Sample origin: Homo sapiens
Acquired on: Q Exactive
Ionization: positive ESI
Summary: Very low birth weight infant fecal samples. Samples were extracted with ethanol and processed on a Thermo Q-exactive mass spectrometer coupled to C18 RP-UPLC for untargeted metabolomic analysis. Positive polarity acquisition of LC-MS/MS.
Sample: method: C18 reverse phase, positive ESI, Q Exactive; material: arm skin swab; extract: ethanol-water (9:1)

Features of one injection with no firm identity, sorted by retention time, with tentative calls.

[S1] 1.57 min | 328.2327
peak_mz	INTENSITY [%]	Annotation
89.0599	95.1	C4H9O2+
90.0631	3.9
133.0860	69.6	C6H13O3+
134.0892	4.3
177.1123	23.5	C8H17O4+
178.1158	2.8
195.1229	4.9	C8H19O5+
239.1492	4.1	C10H23O6+
283.1749	100.0	C12H27O7+
284.1782	14.8
328.2331	9.2	C14H34NO7+ (precursor)
-> [M+NH4]+ of C14H30O7; best candidate, uncertain: CCOCCOCCOCCOCCOCCOCCO. Likely class: Organooxygen compounds. Estimated probability 0.63.
Candidates for C14H30O7 [M+NH4]+, with the chance of each: CCOCCOCCOCCOCCOCCOCCO: 0.63; none of these: 0.37

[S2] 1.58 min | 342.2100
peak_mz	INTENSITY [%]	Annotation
81.0338	6.3	C5H5O+
85.0287	4.2	C4H5O2+
87.0443	8.5	C4H7O2+
89.0599	20.5	C4H9O2+
103.0391	25.9	C4H7O3+
105.0336	26.3	C7H5O+
131.0704	6.6	C6H11O3+
133.0860	9.9	C6H13O3+
140.0468	5.6
147.0653	3.7
155.0705	5.8	C8H11O3+
163.0756	43.1	C10H11O2+
175.0970	3.5
177.1126	5.1	C8H17O4+
181.0497	100.0	C9H9O4+
199.0600	4.5
251.1494	4.6	C11H23O6+
269.1596	4.1	C11H25O7+
279.1446	3.6
297.1542	22.4	C12H25O8+
298.1574	3.5
325.0921	6.5
-> Ion C14H32NO8+, likely [M+NH4]+ of C14H28O8; structure open. Estimated probability 0.86.
Candidates for C14H28O8 [M+NH4]+, with the chance of each: CCOC(=O)COCCOCCOCCOCCOCCO: 0.12; none of these: 0.88

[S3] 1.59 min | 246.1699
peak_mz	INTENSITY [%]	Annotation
86.0966	22.5
95.0856	10.0	C7H11+
99.0444	8.4	C5H7O2+
107.0857	8.2	C8H11+
119.0855	7.9	C9H11+
121.0647	9.6	C8H9O+
123.0806	15.7	C8H11O+
124.0870	35.4
125.0598	12.1	C7H9O2+
137.0963	8.9	C9H13O+
139.0391	8.9
147.0805	8.7	C10H11O+
151.0391	11.8
151.0758	12.2	C9H11O2+
165.0911	35.3	C10H13O2+
183.0310	36.2
183.1017	100.0	C10H15O3+
184.1050	11.4
192.0361	11.2
193.0863	17.6
211.0962	23.1
246.1707	9.6	C12H24NO4+ (precursor)
-> Ion formula probably C12H24NO4+. Estimated probability 0.78.

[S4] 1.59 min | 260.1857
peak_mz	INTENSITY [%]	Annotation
86.0600	25.6
93.0701	14.9	C7H9+
95.0492	24.5	C6H7O+
95.0858	18.9	C7H11+
99.0441	29.9	C5H7O2+
101.0597	16.9	C5H9O2+
107.0855	17.3	C8H11+
109.0651	22.8	C7H9O+
111.0804	13.8	C7H11O+
123.0808	41.5	C8H11O+
125.0962	24.8	C8H13O+
129.0546	14.5	C6H9O3+
139.0754	50.5	C8H11O2+
143.1068	100.0	C8H15O2+
151.0755	23.0
153.0912	16.7
165.0909	21.7	C10H13O2+
167.0703	31.1
207.1021	23.3
225.1130	19.7
243.1228	17.5
260.1856	29.4	C13H26NO4+ (precursor)
-> Composition C13H26NO4+; not identified further. A better scan would help confirm this. Estimated probability 0.97.

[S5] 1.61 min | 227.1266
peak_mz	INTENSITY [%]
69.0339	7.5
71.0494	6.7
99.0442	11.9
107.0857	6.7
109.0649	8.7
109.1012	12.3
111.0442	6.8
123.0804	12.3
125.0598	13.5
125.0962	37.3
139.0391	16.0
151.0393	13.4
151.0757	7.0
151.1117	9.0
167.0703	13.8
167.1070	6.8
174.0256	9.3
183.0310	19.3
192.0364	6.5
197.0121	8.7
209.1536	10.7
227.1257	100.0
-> By mass alone: 109.1012 C8H13+, 107.0857 C8H11+, 69.0339 C4H5O+. No confident formula. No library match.

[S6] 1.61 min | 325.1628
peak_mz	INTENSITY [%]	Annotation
87.0442	3.3	C4H7O2+
89.0600	1.1	C4H9O2+
99.0442	1.0	C5H7O2+
122.1303	0.5
131.0852	0.5	C10H11+
139.0395	0.6	C7H7O3+
175.0977	0.8	C8H15O4+
212.0362	0.6
239.0585	0.8
257.0696	1.1
267.1210	0.8
285.0634	0.7
285.1722	0.6
303.0783	0.7
306.1374	0.6
307.1148	2.3
307.1510	9.1	C15H24NaO5+
308.1534	1.3
325.1621	100.0	C15H26NaO6+ (precursor)
-> Ion C15H26NaO6+, likely [M+Na]+ of C15H26O6; structure open. Estimated probability 0.81.

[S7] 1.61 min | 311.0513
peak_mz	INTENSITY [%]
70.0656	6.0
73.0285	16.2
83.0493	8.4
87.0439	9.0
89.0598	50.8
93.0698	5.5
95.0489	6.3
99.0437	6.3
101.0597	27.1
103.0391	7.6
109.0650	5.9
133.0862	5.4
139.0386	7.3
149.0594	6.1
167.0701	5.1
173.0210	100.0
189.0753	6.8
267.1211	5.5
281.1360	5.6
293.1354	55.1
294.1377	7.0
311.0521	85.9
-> By mass alone: 103.0391 C4H7O3+, 93.0698 C7H9+, 89.0598 C4H9O2+, 87.0439 C4H7O2+, 73.0285 C3H5O2+, 70.0656 C4H8N+. Often a marker: 89.0598 (polyethylene glycol unit); isomers are possible. No confident formula. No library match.

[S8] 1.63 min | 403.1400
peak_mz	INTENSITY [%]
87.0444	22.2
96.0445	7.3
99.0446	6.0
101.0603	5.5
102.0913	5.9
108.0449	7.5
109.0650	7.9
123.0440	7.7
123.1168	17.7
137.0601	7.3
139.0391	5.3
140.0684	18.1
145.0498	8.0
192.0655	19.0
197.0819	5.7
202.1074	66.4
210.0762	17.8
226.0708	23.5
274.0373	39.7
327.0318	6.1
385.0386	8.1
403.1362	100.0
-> By mass alone: 123.1168 C9H15+, 108.0449 C6H6NO+, 101.0603 C5H9O2+, 99.0446 C5H7O2+, 87.0444 C4H7O2+. Candidate ion formulas, none certain: C22H19N4O4+ 0.13. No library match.
